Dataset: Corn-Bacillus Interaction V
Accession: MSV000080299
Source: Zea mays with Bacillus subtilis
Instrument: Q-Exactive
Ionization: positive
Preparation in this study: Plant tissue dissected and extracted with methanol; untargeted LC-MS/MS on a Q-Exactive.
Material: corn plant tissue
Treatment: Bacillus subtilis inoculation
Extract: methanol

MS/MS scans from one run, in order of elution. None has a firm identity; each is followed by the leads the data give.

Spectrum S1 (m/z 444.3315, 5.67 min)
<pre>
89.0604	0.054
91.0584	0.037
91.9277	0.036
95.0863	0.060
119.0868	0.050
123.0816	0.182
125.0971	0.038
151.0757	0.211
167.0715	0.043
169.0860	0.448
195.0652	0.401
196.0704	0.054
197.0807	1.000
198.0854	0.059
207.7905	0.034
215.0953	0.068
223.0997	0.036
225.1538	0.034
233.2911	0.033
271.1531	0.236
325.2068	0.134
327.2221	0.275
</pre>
Tentative composition C24H46NO6+. Confidence 0.67.
Peaks:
95.0863 = C7H11+
123.0816 = C8H11O+
151.0757 = C9H11O2+
167.0715 = C9H11O3+
169.0860 = C9H13O3+
195.0652 = C10H11O4+
197.0807 = C10H13O4+
271.1531 = C14H23O5+ (loss of C10H23NO)

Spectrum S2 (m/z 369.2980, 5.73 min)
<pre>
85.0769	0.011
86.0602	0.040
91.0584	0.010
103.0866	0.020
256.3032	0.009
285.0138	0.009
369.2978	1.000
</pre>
Composition C20H42NaO4+; not identified further. Another ion of the same compound would help confirm this.

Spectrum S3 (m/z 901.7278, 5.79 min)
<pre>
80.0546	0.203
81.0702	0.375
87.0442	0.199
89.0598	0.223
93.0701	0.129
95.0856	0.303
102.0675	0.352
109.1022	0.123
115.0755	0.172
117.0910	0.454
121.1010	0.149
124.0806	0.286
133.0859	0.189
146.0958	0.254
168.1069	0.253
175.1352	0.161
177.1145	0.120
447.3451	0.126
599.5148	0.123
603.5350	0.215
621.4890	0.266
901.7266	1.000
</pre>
Tentative composition C57H98NaO6+.
Peaks:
81.0702 = C6H9+
87.0442 = C4H7O2+
93.0701 = C7H9+
95.0856 = C7H11+
109.1022 = C8H13+
115.0755 = C6H11O2+
117.0910 = C6H13O2+
121.1010 = C9H13+
901.7266 = C57H98NaO6+ (precursor)

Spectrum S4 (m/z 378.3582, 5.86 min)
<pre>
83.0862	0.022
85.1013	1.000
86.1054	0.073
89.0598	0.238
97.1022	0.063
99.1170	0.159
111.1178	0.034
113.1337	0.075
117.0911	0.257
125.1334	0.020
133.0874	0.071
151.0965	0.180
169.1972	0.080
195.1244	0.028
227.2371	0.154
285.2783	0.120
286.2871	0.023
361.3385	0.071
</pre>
[M+NH4]+ of C21H44O4; a weak lead is 1-[1-(1-dodecoxypropan-2-yloxy)propan-2-yloxy]propan-2-ol, CCCCCCCCCCCCOCC(C)OCC(C)OCC(C)O or something close to it. Class: Organooxygen compounds. Confidence 0.57.
Peaks:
85.1013 = C6H13+
97.1022 = C7H13+
99.1170 = C7H15+
113.1337 = C8H17+
117.0911 = C6H13O2+
151.0965 = C6H15O4+
285.2783 = C18H37O2+ (loss of C3H11NO2)
Structure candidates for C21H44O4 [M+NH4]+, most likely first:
1-[1-(1-dodecoxypropan-2-yloxy)propan-2-yloxy]propan-2-ol, CCCCCCCCCCCCOCC(C)OCC(C)OCC(C)O, p=0.57
2-[2-(2-pentadecoxyethoxy)ethoxy]ethanol, CCCCCCCCCCCCCCCOCCOCCOCCO, p=0.05
2-[2-(2-dodecoxypropoxy)propoxy]propan-1-ol, CCCCCCCCCCCCOC(C)COC(C)COC(C)CO, p=0.03
none of these, p=0.35

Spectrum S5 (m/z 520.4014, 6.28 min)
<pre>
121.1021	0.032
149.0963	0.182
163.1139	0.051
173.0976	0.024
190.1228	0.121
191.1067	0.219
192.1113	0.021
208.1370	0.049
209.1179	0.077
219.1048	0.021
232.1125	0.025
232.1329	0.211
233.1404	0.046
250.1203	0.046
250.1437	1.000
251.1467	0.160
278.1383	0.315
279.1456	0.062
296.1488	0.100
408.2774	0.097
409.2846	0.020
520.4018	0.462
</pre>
Tentative formulas, best first: C31H54NO5+, score 0.66. If C31H54NO5+: peaks explained: 408.2774 C23H38NO5+, 296.1488 C15H22NO5+, 278.1383 C15H20NO4+, 250.1437 C14H20NO3+, 232.1329 C14H18NO2+, 209.1179 C12H17O3+, 191.1067 C12H15O2+, 190.1228 C12H16NO+, 149.0963 C10H13O+. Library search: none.

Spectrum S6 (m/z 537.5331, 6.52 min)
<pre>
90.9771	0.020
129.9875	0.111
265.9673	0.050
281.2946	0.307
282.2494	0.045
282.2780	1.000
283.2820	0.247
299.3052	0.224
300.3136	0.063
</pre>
[M+H]+ of C34H68N2O2; a weak lead is N-[2-(hexadecanoylamino)ethyl]hexadecanamide, CCCCCCCCCCCCCCCC(=O)NCCNC(=O)CCCCCCCCCCCCCCC or something close to it. Class: Fatty Acyls. Confidence 0.67.
Peaks:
281.2946 = C18H37N2+
282.2780 = C18H36NO+
299.3052 = C18H39N2O+
Structure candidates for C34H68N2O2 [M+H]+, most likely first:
N-[2-(hexadecanoylamino)ethyl]hexadecanamide, CCCCCCCCCCCCCCCC(=O)NCCNC(=O)CCCCCCCCCCCCCCC, p=0.67
none of these, p=0.33

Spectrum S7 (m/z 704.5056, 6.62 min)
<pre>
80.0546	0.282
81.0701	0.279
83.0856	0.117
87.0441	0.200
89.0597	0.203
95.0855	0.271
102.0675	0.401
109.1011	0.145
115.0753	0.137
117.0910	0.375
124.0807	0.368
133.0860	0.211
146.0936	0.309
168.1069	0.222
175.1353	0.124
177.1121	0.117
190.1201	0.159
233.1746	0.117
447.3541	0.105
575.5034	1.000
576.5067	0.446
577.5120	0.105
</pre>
No formula scored well. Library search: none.

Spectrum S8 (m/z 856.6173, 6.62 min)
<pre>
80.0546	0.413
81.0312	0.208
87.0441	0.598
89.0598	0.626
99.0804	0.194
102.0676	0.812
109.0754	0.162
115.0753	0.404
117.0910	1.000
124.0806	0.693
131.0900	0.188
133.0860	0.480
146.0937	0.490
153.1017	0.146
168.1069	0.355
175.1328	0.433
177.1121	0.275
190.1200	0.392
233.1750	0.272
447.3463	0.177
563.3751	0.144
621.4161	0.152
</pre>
No formula scored well. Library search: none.

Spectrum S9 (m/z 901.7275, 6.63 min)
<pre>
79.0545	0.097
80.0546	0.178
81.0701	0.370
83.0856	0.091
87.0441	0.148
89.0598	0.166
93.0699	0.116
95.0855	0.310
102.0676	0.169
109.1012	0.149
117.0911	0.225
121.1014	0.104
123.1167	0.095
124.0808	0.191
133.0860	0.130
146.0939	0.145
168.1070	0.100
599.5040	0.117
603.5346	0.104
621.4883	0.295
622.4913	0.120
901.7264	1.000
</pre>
Tentative composition C57H98NaO6+.
Peaks:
79.0545 = C6H7+
81.0701 = C6H9+
83.0856 = C6H11+
87.0441 = C4H7O2+
93.0699 = C7H9+
95.0855 = C7H11+
109.1012 = C8H13+
117.0911 = C6H13O2+
121.1014 = C9H13+
123.1167 = C9H15+
901.7264 = C57H98NaO6+ (precursor)

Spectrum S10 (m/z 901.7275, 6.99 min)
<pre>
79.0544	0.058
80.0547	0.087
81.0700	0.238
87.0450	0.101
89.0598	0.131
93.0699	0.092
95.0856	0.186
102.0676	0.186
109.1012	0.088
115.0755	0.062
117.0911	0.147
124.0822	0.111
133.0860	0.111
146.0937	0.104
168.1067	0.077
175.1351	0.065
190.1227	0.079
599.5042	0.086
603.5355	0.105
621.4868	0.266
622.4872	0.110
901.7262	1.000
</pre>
Tentative composition C59H97O6+. This scan alone may not settle the call. Confidence 0.81.
Peaks:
79.0544 = C6H7+
81.0700 = C6H9+
87.0450 = C4H7O2+
93.0699 = C7H9+
95.0856 = C7H11+
109.1012 = C8H13+
115.0755 = C6H11O2+
117.0911 = C6H13O2+
599.5042 = C39H67O4+
603.5355 = C39H71O4+
621.4868 = C41H65O4+
901.7262 = C59H97O6+ (precursor)
